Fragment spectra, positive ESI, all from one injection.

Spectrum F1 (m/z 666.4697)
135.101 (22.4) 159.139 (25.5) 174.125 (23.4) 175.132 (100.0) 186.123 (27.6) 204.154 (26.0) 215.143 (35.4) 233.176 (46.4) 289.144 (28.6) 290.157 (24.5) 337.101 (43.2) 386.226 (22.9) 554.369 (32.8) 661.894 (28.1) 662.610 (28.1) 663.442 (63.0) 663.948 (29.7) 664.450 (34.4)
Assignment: Low-mass fragments fit 135.101 C6H15O3+. Tentative formulas, best first: C34H69NO9P+ (score 0.22, explains 77%). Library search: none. Observed at 347 s.

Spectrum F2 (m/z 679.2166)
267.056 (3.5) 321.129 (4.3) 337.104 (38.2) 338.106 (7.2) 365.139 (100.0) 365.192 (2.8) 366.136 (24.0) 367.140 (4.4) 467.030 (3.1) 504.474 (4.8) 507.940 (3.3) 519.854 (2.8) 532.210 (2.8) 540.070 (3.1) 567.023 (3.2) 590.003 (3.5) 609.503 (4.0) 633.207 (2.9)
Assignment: Tentative formulas, best first: C27H39N2O18+ (score 0.09, explains 72%). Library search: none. Observed at 161 s.

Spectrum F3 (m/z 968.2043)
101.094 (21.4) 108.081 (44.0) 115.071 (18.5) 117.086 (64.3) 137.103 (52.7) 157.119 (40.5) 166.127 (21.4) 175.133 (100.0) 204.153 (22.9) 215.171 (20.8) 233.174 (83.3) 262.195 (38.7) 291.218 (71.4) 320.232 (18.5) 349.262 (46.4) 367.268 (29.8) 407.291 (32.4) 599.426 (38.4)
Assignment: Low-mass fragments fit 108.081 C7H10N+. No formula scored well. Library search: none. Observed at 355 s.

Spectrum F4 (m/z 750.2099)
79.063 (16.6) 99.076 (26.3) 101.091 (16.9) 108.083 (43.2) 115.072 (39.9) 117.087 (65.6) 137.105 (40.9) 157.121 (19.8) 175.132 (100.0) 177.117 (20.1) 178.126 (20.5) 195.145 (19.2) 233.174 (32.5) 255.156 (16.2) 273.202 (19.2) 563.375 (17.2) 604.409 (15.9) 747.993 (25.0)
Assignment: No formula scored well. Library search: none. Observed at 414 s.

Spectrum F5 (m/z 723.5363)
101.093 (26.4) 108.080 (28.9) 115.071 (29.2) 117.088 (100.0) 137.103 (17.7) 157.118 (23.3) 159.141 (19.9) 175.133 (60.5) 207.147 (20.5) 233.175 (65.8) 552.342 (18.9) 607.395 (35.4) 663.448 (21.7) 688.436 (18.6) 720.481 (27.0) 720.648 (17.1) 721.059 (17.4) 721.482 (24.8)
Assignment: Tentative composition C40H76NaO9+. This ion alone may not settle the call. Some main peaks are unassigned, so the spectrum may be mixed. Observed at 376 s.

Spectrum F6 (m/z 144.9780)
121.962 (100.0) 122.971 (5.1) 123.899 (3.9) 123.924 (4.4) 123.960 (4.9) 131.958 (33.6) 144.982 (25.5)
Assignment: Reads as inorganic or metal-containing ion. Observed at 321 s.

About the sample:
Instrument: maXis
Study design: Pilot drug metabolism study in healthy human volunteers who received drugs used for CYP phenotype measurement. Urine, fecal and skin samples were collected and analysed by LC-MS, with blood samples at timed points after dosing.
Run details: run type: blank
Project: DrugMetabolism
